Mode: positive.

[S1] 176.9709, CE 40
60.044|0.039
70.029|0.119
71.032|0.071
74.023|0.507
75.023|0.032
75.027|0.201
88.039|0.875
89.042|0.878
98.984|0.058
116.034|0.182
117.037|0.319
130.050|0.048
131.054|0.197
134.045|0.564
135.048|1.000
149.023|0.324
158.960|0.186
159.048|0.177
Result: Ion formula probably CH7O6P2+. Some main peaks are unassigned, so the spectrum may be mixed. The spectrum may be mixed. It comes off at 9.4 min.

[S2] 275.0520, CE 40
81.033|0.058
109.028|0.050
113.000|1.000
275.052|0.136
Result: [M+H]+ of C7H15O9P; best candidate, uncertain: COP(=O)(O)OC1C(O)C(O)C(O)C(O)C1O. (p = 0.66). It comes off at 9.4 min.
Structure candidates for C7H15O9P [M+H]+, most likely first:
COP(=O)(O)OC1C(O)C(O)C(O)C(O)C1O (0.66)
other (0.34)
Peak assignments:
275.052 C7H16O9P+ precursor
113.000 CH6O4P+
109.028 C6H5O2+
81.033 C5H5O+

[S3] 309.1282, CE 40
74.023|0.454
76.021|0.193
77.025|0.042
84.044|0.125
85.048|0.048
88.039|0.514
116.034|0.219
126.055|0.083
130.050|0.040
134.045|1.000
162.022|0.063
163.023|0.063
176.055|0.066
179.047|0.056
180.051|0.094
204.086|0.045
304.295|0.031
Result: Small ions: 126.055 C6H8NO2+, 116.034 C4H6NO3+, 88.039 C3H6NO2+, 84.044 C4H6NO+, 74.023 C2H4NO2+. The spectrum may be mixed. It comes off at 9.4 min.

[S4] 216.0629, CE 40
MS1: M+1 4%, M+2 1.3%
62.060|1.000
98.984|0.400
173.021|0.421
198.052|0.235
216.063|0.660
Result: [M+H]+ of C5H14NO6P, probably glycerol-3-phosphoethanolamine, NCCOP(=O)(O)OCC(O)CO. Likely class: Glycerophospholipids. (p = 0.87). It comes off at 9.4 min.
Structure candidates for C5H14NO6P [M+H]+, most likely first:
glycerol-3-phosphoethanolamine, NCCOP(=O)(O)OCC(O)CO (0.87)
other (0.13)
Peak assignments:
216.063 C5H15NO6P+ precursor
198.052 C5H13NO5P+ loss of H2O
173.021 C3H10O6P+ loss of C2H5N
98.984 H4O4P+
62.060 C2H8NO+

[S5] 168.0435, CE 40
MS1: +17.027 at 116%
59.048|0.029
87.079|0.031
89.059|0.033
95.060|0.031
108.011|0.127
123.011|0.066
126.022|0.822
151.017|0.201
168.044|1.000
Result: [M+H]+ of C3H9N3O3S; best candidate, uncertain: 2-carbamimidamidoethanesulfonic acid, N=C(N)NCCS(=O)(=O)O. Likely class: Organic sulfonic acids and derivatives. (p = 0.70). It comes off at 9.4 min.
Structure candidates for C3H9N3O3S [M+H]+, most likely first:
2-carbamimidamidoethanesulfonic acid, N=C(N)NCCS(=O)(=O)O (0.70)
other (0.30)
Peak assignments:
168.044 C3H10N3O3S+ precursor
151.017 C3H7N2O3S+ loss of NH3
126.022 C2H8NO3S+ loss of CH2N2
108.011 C2H6NO2S+ loss of CH4N2O

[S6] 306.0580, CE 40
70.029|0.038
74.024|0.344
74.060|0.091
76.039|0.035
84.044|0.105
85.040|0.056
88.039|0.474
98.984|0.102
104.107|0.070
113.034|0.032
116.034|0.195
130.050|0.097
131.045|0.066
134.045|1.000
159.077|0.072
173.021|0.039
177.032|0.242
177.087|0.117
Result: Small ions: 130.050 C5H8NO3+, 116.034 C4H6NO3+, 104.107 C5H14NO+, 88.039 C3H6NO2+, 85.040 C3H5N2O+, 84.044 C4H6NO+, 74.060 C3H8NO+, 74.024 C2H4NO2+. Ranked ion formulas (unconfirmed): C7H17NO10P+ 0.39. It comes off at 9.4 min.

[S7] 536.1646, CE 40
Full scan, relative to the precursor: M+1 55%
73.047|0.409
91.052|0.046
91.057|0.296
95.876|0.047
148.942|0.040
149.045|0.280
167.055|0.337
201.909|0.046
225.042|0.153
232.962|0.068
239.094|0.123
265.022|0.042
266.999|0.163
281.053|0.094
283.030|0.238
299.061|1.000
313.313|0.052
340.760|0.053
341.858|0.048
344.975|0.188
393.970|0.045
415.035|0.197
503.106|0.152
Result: Reads as siloxane background ion. (p = 0.95). It comes off at 9.4 min.

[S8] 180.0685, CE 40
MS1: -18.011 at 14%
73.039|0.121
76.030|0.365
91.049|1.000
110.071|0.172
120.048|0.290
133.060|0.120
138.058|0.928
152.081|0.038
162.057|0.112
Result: Ion formula probably C6H14NO3S+. Another ion of the same compound would help confirm this. (p = 0.63). It comes off at 9.4 min.
Peak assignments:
162.057 C6H12NO2S+ loss of H2O
138.058 C4H12NO2S+ loss of C2H2O
120.048 C4H10NOS+ loss of C2H4O2
76.030 C6H4+•

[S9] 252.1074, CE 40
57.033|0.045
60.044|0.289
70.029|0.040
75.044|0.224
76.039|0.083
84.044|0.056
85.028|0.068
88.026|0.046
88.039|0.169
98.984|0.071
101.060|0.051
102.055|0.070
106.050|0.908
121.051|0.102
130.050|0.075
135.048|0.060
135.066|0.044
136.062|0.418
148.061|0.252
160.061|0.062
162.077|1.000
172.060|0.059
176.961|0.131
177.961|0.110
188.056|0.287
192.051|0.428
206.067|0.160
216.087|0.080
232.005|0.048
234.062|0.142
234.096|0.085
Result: Ion formula probably C9H18NO7+. It comes off at 9.4 min.

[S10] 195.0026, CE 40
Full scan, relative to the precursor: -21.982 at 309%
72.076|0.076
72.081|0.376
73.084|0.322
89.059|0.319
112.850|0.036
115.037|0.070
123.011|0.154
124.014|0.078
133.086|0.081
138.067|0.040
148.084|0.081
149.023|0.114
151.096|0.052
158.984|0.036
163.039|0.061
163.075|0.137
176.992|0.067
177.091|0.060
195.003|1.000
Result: Ion formula C3H9NaO6P+; adduct and structure open. Possibly formed in the source. It comes off at 9.4 min.

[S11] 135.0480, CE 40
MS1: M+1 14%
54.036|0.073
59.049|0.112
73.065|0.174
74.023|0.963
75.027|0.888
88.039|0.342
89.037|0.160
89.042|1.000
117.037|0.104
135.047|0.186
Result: Ion formula C4H8NO4+; adduct and structure open. What was isolated is the M+1 isotope of that ion. It comes off at 9.4 min.

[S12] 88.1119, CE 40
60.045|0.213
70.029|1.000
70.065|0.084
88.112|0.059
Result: Ion formula probably C5H14N+. The spectrum may be mixed. It comes off at 9.4 min.

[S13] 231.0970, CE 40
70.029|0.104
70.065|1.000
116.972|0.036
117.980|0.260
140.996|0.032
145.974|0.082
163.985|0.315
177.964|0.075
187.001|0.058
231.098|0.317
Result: C9H15N2O5+; most likely C9H14N2O5 as [M+H]+. No structure assigned. (p = 0.85) The spectrum may be mixed. It comes off at 9.4 min.
Structure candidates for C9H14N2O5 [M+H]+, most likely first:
H-Pro-Asp-OH, O=C(O)CC(NC(=O)C1CCCN1)C(=O)O (0.12)
Aspartyl-proline, NC(CC(=O)O)C(=O)N1CCCC1C(=O)O (0.03)
other (0.85)
Peak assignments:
231.098 C9H15N2O5+ precursor
70.065 C4H8N+
70.029 C3H4NO+

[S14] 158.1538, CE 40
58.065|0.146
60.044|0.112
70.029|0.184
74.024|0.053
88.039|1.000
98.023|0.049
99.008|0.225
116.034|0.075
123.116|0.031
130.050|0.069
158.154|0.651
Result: C9H20NO+; most likely C9H19NO as [M+H]+. No structure assigned. Some main peaks are unassigned, so the spectrum may be mixed. The spectrum may be mixed. It comes off at 9.5 min.

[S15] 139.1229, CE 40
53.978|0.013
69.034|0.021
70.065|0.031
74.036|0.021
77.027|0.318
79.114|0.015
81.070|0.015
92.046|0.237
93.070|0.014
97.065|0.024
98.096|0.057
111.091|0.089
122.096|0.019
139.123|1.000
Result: Ion formula C8H15N2+; adduct and structure open. This scan alone may not settle the call. The spectrum may be mixed. It comes off at 9.5 min.

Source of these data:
Acquired on: Thermo Q Exactive HF-X Orbitrap
Run type: pooled QC
Method: data-dependent MS/MS, positive mode
Sample: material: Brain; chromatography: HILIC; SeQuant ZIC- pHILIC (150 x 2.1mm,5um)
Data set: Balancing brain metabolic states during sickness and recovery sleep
